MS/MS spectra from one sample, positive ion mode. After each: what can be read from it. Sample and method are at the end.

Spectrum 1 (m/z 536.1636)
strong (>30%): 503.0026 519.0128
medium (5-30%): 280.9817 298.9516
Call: Likely siloxane background ion. This scan alone may not settle the call. (p = 0.93). RT = 18.6 min

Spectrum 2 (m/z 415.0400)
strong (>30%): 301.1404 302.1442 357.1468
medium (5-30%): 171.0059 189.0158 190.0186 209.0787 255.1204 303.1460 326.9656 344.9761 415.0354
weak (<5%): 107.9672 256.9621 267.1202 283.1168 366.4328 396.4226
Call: Likely inorganic or metal-containing ion. This scan alone may not settle the call. (p = 0.68). RT = 18.7 min

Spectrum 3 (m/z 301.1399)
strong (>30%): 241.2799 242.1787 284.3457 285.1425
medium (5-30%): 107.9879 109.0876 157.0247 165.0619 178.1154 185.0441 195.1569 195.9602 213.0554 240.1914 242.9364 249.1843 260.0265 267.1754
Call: The ion is C16H22NaO4+. This ion alone may not settle the call. RT = 18.7 min

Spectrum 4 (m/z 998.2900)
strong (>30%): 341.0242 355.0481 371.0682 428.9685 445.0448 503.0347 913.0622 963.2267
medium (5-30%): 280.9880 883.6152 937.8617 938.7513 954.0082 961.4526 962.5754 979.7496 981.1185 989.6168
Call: Likely siloxane background ion. This scan alone may not settle the call. (p = 0.93). RT = 19.0 min

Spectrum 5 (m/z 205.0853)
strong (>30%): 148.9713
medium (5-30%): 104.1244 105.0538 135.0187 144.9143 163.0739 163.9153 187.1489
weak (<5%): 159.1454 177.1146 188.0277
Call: Tentative composition C12H13O3+. This scan alone may not settle the call. Some main peaks are unassigned, so the spectrum may be mixed. RT = 19.0 min

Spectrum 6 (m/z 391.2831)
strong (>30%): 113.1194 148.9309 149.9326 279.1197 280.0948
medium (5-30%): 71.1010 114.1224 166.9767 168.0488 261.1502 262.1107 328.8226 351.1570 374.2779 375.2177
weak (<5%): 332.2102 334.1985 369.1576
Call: Tentative composition C24H39O4+. This scan alone may not settle the call. Some main peaks are unassigned, so the spectrum may be mixed. RT = 19.3 min

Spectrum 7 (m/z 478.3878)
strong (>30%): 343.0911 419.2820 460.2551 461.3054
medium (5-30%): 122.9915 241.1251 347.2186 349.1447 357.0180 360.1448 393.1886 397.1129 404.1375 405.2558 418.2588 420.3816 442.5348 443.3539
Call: Tentative composition C29H52NO4+. This ion alone may not settle the call. Some main peaks are unassigned, so the spectrum may be mixed. RT = 19.5 min

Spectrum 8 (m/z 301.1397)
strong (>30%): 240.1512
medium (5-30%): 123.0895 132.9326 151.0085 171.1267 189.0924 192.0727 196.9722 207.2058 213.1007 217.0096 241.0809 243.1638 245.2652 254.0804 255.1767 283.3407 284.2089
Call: The ion is C16H22NaO4+. This ion alone may not settle the call. RT = 19.6 min

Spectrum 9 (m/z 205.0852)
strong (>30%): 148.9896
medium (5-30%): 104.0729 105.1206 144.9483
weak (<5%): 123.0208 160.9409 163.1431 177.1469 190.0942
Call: Tentative composition C12H13O3+. This scan alone may not settle the call. Some main peaks are unassigned, so the spectrum may be mixed. RT = 19.7 min

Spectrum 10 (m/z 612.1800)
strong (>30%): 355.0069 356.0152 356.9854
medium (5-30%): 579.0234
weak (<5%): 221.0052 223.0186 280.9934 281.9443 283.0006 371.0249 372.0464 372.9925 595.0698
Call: Likely siloxane background ion. This scan alone may not settle the call. (p = 0.92). RT = 20.2 min

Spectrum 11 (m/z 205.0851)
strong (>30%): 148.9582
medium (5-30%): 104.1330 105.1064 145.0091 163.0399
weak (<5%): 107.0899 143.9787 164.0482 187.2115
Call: Tentative composition C12H13O3+. This scan alone may not settle the call. Some main peaks are unassigned, so the spectrum may be mixed. RT = 20.6 min

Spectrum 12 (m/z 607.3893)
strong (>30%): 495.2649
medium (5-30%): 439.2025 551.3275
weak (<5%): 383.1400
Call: C38H56O4P+; most likely C38H55O4P as [M+H]+. No structure assigned. This scan alone may not settle the call. (p = 0.82). RT = 21.1 min.
Annotated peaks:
439.2025 C26H32O4P+
495.2649 C30H40O4P+
551.3275 C34H48O4P+
Chance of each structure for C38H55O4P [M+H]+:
CC(C)(C)c1ccc(OP(=O)(Oc2ccc(C(C)(C)C)cc2C(C)(C)C)Oc2ccc(C(C)(C)C)cc2C(C)(C)C)cc1 (in silico) (0.13)
(2-tert-butylphenyl) bis(2,4-ditert-butylphenyl) phosphate, CC(C)(C)c1ccc(OP(=O)(Oc2ccccc2C(C)(C)C)Oc2ccc(C(C)(C)C)cc2C(C)(C)C)c(C(C)(C)C)c1 (0.03)
not listed (0.84)

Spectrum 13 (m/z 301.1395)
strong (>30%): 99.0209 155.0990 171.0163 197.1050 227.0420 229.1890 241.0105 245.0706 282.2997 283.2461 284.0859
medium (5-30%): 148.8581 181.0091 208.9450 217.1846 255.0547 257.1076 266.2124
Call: The ion is C16H22NaO4+. This ion alone may not settle the call. RT = 21.2 min

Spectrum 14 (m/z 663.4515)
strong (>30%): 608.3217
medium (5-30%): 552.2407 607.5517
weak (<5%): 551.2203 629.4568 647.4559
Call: The ion is C42H64O4P+. This scan alone may not settle the call. Some main peaks are unassigned, so the spectrum may be mixed. RT = 21.3 min

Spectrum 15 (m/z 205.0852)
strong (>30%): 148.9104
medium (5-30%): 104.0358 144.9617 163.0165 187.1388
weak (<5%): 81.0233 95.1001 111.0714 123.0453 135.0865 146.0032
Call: Tentative composition C12H13O3+. This scan alone may not settle the call. Some main peaks are unassigned, so the spectrum may be mixed. RT = 21.4 min

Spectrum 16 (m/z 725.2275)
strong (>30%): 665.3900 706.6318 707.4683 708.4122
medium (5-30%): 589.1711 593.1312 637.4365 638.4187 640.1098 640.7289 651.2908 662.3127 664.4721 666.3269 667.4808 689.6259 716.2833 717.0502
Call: Tentative composition C33H41O18+. This scan alone may not settle the call. Some main peaks are unassigned, so the spectrum may be mixed. RT = 21.6 min

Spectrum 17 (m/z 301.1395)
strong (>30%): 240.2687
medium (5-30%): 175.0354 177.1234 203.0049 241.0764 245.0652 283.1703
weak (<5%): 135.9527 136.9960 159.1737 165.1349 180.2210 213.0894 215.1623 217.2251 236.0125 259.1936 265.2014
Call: The ion is C16H22NaO4+. This ion alone may not settle the call. RT = 21.7 min

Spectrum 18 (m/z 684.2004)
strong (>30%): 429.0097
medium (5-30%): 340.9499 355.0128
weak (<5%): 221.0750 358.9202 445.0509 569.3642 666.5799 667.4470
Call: Likely siloxane background ion. This scan alone may not settle the call. (p = 0.93). RT = 21.7 min

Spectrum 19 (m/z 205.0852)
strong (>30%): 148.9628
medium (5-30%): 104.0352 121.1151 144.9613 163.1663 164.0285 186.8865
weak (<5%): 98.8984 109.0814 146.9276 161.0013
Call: The ion is C12H13O3+. This scan alone may not settle the call. Some main peaks are unassigned, so the spectrum may be mixed. RT = 21.7 min

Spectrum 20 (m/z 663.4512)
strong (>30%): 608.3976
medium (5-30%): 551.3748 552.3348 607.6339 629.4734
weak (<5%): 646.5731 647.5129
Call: [M+H]+ of C42H63O4P, probably Tris(2,4-di-tert-butylphenyl)phosphate, CC(C)(C)c1ccc(OP(=O)(Oc2ccc(C(C)(C)C)cc2C(C)(C)C)Oc2ccc(C(C)(C)C)cc2C(C)(C)C)c(C(C)(C)C)c1. Likely class: Organic phosphoric acids and derivatives. This scan alone may not settle the call. (p = 0.77). RT = 21.8 min.
Chance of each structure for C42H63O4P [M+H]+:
Tris(2,4-di-tert-butylphenyl)phosphate, CC(C)(C)c1ccc(OP(=O)(Oc2ccc(C(C)(C)C)cc2C(C)(C)C)Oc2ccc(C(C)(C)C)cc2C(C)(C)C)c(C(C)(C)C)c1 (0.77)
not listed (0.23)

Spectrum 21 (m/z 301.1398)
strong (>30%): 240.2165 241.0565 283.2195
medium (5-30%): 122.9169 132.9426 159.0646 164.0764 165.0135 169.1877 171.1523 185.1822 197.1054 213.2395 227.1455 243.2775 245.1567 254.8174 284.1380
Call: The ion is C16H22NaO4+. This ion alone may not settle the call. RT = 22.0 min

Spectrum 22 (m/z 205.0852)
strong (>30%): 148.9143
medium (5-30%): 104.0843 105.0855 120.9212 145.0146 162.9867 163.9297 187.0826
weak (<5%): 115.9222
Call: Tentative composition C12H13O3+. This scan alone may not settle the call. Some main peaks are unassigned, so the spectrum may be mixed. RT = 22.2 min

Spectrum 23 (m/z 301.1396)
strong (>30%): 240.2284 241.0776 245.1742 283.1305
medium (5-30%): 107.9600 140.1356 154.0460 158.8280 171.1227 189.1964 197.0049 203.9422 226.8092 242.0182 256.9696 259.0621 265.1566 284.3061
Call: The ion is C16H22NaO4+. This ion alone may not settle the call. RT = 22.4 min

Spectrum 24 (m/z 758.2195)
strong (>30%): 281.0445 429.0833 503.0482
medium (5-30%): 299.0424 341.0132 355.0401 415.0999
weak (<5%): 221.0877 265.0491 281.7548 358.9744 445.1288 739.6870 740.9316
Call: Likely siloxane background ion. This scan alone may not settle the call. (p = 0.93). RT = 22.6 min

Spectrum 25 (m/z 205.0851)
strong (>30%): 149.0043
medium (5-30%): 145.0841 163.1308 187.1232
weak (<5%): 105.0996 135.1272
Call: The ion is C12H13O3+. This scan alone may not settle the call. Some main peaks are unassigned, so the spectrum may be mixed. RT = 22.7 min

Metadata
Mass spectrometer: LTQ Velos ETD
Run type: blank
Method: lipidomics LC-MS/MS positive mode
Study: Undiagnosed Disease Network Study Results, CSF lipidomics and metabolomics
